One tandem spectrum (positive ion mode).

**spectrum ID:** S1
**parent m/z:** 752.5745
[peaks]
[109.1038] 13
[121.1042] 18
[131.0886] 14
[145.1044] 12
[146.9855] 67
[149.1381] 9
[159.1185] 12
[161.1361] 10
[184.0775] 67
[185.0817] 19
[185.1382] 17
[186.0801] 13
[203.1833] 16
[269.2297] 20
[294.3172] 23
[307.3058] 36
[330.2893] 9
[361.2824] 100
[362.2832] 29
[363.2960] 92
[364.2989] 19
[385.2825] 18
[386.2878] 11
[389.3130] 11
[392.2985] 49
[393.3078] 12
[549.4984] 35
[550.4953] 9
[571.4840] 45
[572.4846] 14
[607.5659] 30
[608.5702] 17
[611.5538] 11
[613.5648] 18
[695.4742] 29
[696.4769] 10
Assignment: Neutral losses: C2H8NO4P to 611.5538, C8H13NO5 to 549.4984. Low-mass fragments fit 149.1381 C5H17N4O+. It comes off at 723 s.

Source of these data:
Organism or sample type: Homo sapiens
MS platform: maXis
This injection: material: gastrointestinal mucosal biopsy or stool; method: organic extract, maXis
Study: Human dataset
